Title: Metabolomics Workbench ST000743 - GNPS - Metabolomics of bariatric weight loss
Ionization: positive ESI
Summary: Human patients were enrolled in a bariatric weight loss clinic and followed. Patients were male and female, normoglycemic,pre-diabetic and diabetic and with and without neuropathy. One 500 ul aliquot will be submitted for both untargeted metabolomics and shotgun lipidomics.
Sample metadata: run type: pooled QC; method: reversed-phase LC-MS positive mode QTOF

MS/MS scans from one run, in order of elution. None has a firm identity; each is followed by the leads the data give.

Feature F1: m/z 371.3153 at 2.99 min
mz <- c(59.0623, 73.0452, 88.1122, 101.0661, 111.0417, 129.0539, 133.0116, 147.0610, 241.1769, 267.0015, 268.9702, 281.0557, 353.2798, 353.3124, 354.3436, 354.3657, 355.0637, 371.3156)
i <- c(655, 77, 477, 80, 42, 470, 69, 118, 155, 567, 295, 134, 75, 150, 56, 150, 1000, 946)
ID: Likely siloxane background ion. (p = 0.95)

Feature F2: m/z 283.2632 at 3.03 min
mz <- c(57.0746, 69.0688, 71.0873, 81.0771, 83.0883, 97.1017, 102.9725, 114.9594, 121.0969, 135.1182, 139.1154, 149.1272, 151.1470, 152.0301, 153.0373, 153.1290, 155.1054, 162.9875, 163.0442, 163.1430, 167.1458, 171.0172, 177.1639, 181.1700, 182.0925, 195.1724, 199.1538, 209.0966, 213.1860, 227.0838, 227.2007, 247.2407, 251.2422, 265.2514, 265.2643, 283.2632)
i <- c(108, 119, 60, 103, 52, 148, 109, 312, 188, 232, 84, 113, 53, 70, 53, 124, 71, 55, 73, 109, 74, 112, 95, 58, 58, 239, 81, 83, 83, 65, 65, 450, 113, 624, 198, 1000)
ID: Ion formula C18H35O2+; adduct and structure open. May be an in-source fragment.

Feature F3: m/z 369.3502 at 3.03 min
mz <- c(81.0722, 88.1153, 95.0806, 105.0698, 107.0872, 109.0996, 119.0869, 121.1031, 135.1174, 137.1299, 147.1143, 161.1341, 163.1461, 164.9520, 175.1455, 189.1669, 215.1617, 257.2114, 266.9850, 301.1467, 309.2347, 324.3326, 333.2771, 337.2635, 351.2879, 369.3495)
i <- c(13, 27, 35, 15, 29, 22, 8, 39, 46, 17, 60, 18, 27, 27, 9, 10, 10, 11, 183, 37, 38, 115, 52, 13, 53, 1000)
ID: Best ion formula, uncertain: C27H45+. This scan alone may not settle the call.

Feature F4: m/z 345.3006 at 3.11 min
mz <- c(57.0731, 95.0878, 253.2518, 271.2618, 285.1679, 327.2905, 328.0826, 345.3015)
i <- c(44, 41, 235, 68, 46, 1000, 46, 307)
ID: A weak lead: MG 17:0, C20H40O4, [M+H]+. (p = 0.62).
Peak formulas, by exact mass: 253.2518 C17H33O+ (loss of C3H8O3) | 271.2618 C17H35O2+ (loss of C3H6O2) | 327.2905 C20H39O3+ (loss of H2O) | 345.3015 C20H41O4+ precursor

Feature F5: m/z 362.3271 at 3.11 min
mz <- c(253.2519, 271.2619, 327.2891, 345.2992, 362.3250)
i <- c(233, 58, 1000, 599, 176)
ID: Likely the lipid MG 17:0 (C20H40O4, [M+NH4]+). (p = 0.83).
Peak formulas, by exact mass: 253.2519 C17H33O+ (loss of C3H11NO3) | 271.2619 C17H35O2+ (loss of C3H9NO2) | 327.2891 C20H39O3+ (loss of H2O + NH3) | 345.2992 C20H41O4+ (loss of NH3) | 362.3250 C20H44NO4+ precursor

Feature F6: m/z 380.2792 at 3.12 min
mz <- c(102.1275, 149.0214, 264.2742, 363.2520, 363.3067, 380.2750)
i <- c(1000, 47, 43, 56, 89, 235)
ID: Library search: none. Candidate ion formulas, none certain: C22H38NO4+, score 0.73. Fragments with one fitting formula: 102.1275 C6H16N+.

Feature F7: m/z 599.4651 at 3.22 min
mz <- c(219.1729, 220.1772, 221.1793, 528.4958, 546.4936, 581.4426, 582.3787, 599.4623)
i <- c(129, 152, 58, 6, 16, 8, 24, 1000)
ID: Best ion formula, uncertain: C36H64NaO5+. Another ion of the same compound would help confirm this.

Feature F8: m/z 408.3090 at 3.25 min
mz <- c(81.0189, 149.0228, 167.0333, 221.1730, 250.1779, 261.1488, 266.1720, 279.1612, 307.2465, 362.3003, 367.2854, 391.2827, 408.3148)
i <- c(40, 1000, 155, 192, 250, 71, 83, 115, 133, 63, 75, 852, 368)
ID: C24H42NO4+; most likely C24H38O4 as [M+NH4]+. No structure assigned. (p = 0.87).
Structure candidates for C24H38O4 [M+NH4]+, most likely first: 0.30 Bis(2-ethylhexyl) terephthalate, CCCCC(CC)COC(=O)c1ccc(C(=O)OCC(CC)CCCC)cc1 | 0.09 bis(2-ethylhexyl) benzene-1,3-dicarboxylate, CCCCC(CC)COC(=O)c1cccc(C(=O)OCC(CC)CCCC)c1 | 0.06 dioctyl benzene-1,4-dicarboxylate, CCCCCCCCOC(=O)c1ccc(C(=O)OCCCCCCCC)cc1 | 0.04 bis(6-methylheptyl) benzene-1,3-dicarboxylate, CC(C)CCCCCOC(=O)c1cccc(C(=O)OCCCCCC(C)C)c1 | 0.04 dioctyl benzene-1,3-dicarboxylate, CCCCCCCCOC(=O)c1cccc(C(=O)OCCCCCCCC)c1 | 0.47 none of these
Peak formulas, by exact mass: 81.0189 CH5O4+ | 149.0228 C8H5O3+ | 167.0333 C8H7O4+ | 367.2854 C22H39O4+ (loss of C2H3N) | 391.2827 C24H39O4+ (loss of NH3) | 408.3148 C24H42NO4+ precursor

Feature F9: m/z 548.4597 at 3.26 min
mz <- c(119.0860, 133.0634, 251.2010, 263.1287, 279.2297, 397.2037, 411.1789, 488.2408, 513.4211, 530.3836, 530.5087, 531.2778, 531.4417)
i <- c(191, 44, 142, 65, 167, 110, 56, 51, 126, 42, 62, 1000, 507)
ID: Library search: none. No confident formula. Mass differences fit H2O + NH3 to 513.4211. Fragments with one fitting formula: 119.0860 C9H11+.

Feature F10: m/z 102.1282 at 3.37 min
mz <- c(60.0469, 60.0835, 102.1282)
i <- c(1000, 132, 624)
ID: Best ion formula, uncertain: C6H16N+.

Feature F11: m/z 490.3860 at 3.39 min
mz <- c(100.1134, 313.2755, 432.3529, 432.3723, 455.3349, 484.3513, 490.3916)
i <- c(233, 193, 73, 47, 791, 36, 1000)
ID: Best ion formula, uncertain: C30H52NO4+. This scan alone may not settle the call.

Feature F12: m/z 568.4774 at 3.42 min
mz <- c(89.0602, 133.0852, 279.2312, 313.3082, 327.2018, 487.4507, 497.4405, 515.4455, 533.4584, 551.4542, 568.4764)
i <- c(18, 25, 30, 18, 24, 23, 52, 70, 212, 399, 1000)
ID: Best ion formula, uncertain: C30H66NO8+. This spectrum alone may not be enough to confirm it.

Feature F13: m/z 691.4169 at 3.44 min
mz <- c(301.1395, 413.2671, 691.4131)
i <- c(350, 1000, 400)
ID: Best ion formula, uncertain: C40H60NaO8+. (p = 0.82).
Peak formulas, by exact mass: 301.1395 C16H22NaO4+ | 691.4131 C40H60NaO8+ precursor

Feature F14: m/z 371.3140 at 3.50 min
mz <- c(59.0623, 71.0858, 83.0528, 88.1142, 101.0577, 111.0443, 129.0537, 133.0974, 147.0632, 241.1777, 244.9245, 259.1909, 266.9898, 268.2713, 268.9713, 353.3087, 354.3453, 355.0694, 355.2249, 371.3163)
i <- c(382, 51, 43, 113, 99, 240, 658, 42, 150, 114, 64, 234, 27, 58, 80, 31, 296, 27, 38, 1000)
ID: C22H43O4+; most likely C22H42O4 as [M+H]+. No structure assigned.

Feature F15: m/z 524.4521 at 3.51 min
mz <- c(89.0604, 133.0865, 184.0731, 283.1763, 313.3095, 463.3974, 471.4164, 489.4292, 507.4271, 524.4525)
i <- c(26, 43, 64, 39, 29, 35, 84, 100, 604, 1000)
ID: Tentatively CCCCCCCCCCCCCCCCOCCOCCOCCOCCOCCOCCO or a related isomer (C28H58O7, [M+NH4]+). (p = 0.59).
Structure candidates for C28H58O7 [M+NH4]+, most likely first: 0.59 CCCCCCCCCCCCCCCCOCCOCCOCCOCCOCCOCCO | 0.41 none of these
Peak formulas, by exact mass: 283.1763 C12H27O7+ | 463.3974 C26H55O6+ (loss of C2H7NO) | 507.4271 C28H59O7+ (loss of NH3) | 524.4525 C28H62NO7+ precursor

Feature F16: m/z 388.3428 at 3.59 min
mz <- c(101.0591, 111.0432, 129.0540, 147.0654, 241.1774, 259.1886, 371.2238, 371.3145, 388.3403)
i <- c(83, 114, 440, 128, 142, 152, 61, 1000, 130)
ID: Likely Di(2-ethylhexyl) adipate, CCCCC(CC)COC(=O)CCCCC(=O)OCC(CC)CCCC (C22H42O4, [M+NH4]+). (p = 0.85).
Structure candidates for C22H42O4 [M+NH4]+, most likely first: 0.85 Di(2-ethylhexyl) adipate, CCCCC(CC)COC(=O)CCCCC(=O)OCC(CC)CCCC | 0.07 Dioctyl adipate, CCCCCCCCOC(=O)CCCCC(=O)OCCCCCCCC | 0.08 none of these
Peak formulas, by exact mass: 101.0591 C5H9O2+ | 111.0432 C6H7O2+ | 129.0540 C6H9O3+ | 147.0654 C6H11O4+ | 259.1886 C14H27O4+ (*OC(=O)CCCCC(=O)OCC(CC)CCCC) | 371.3145 C22H43O4+ (loss of NH3) | 388.3403 C22H46NO4+ precursor
